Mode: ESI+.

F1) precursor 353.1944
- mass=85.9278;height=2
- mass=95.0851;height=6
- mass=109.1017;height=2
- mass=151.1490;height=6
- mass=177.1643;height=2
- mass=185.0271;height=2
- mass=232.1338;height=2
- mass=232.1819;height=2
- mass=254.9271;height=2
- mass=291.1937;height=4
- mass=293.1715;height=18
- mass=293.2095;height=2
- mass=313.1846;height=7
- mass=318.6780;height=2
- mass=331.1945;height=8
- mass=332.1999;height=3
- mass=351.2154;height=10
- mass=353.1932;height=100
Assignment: Ion formula C17H30NaO6+; adduct and structure open. A better scan would help confirm this. RT = 5.6 min

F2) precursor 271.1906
- mass=81.0694;height=71 C6H9+ (C9H18O4 lost)
- mass=82.0730;height=14
- mass=95.0842;height=100 C7H11+ (C8H16O4 lost)
- mass=100.0764;height=6
- mass=109.1011;height=39 C8H13+ (C7H14O4 lost)
- mass=146.1143;height=9
- mass=147.1184;height=9
- mass=151.0053;height=6
- mass=151.1469;height=73 C11H19+ (C4H8O4 lost)
- mass=152.1549;height=14
- mass=169.1575;height=8 C11H21O+ (C4H6O3 lost)
- mass=189.1147;height=9
- mass=189.1565;height=10
- mass=211.1695;height=7
- mass=236.0213;height=11
- mass=254.2474;height=13
- mass=266.8705;height=6
- mass=269.2079;height=10
Assignment: C15H27O4+; most likely C15H26O4 as [M+H]+. No structure assigned. A better scan would help confirm this. Estimated probability 0.84. RT = 5.6 min

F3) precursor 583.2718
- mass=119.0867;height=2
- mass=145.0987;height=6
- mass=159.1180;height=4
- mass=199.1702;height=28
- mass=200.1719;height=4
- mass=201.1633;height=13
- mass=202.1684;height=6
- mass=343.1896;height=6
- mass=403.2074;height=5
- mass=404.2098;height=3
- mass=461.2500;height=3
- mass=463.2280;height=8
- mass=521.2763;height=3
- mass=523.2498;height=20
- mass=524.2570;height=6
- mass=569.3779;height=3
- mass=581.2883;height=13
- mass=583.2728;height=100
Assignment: Ion formula probably C27H44NaO12+. A better scan would help confirm this. RT = 5.6 min

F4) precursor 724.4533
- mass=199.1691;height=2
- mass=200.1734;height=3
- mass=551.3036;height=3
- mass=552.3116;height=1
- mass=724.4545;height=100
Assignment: Ion formula probably C34H68NaO14+. The selected precursor is its M+1 isotope peak. RT = 5.6 min

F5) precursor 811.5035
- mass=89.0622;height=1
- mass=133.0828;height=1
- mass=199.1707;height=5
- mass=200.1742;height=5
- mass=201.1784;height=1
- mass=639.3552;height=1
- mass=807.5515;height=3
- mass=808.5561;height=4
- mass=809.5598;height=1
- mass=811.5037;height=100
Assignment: Ion formula C38H76NaO16+; adduct and structure open. Another ion of the same compound would help confirm this. RT = 5.6 min

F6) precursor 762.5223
- mass=89.0597;height=7 C4H9O2+
- mass=133.0854;height=10 C6H13O3+
- mass=177.1119;height=5 C8H17O4+
- mass=199.1689;height=100 C12H23O2+
- mass=200.1724;height=16
- mass=745.4909;height=7 C36H73O15+ (NH3 lost)
- mass=762.5215;height=59 precursor
Assignment: Likely CCCCCCCCCC(=O)OCCOCCOCCOCCOCCOCCOCCOCCOCCOCCOCCOCCOCCO (C36H72O15, [M+NH4]+). Likely class: Fatty Acyls. Estimated probability 0.73. RT = 5.7 min.
Chance of each structure for C36H72O15 [M+NH4]+: CCCCCCCCCC(=O)OCCOCCOCCOCCOCCOCCOCCOCCOCCOCCOCCOCCOCCO, p=0.73 | not listed, p=0.27

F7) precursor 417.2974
- mass=95.0841;height=9
- mass=106.0494;height=37 C3H8NO3+
- mass=133.0825;height=6
- mass=145.0607;height=44 C5H9N2O3+
- mass=149.1286;height=8 C6H17N2O2+
- mass=163.0700;height=19 C5H11N2O4+
- mass=177.1126;height=6
- mass=199.1677;height=22 C12H23O2+
- mass=200.1721;height=7
- mass=237.2220;height=24
- mass=266.2430;height=11
- mass=284.2610;height=14
- mass=312.2520;height=100 C18H34NO3+ (C3H7NO3 lost)
- mass=313.2547;height=14
- mass=399.2874;height=69
- mass=400.2910;height=16
- mass=415.2643;height=21
- mass=417.2965;height=7 precursor
Assignment: C21H41N2O6+; most likely C21H40N2O6 as [M+H]+. No structure assigned. A better scan would help confirm this. Estimated probability 0.78. RT = 5.7 min.
Chance of each structure for C21H40N2O6 [M+H]+: CCCCCCCCCCCCCC(O)CC(=O)NCC(=O)NC(CO)C(=O)O (in silico), p=0.12 | CC(C)CCCCCCCCCCC(O)CC(=O)NCC(=O)NC(CO)C(=O)O (in silico), p=0.03 | not listed, p=0.85

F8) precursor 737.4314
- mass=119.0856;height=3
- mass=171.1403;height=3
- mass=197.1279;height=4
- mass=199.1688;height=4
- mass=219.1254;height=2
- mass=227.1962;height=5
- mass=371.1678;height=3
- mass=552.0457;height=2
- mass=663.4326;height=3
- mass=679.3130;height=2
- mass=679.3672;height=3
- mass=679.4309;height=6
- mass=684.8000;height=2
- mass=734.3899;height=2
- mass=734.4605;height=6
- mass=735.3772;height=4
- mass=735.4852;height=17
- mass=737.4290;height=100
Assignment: Ion formula probably C34H66NaO15+. Another ion of the same compound would help confirm this. RT = 5.7 min

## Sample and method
Species: Homo sapiens
Instrument: maXis impact HD
Material: stool (fecal swab)
Extract: 90% ethanol-water
Method: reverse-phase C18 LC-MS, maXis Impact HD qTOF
Project: American Gut Phase 1 - Metabolomics
MassIVE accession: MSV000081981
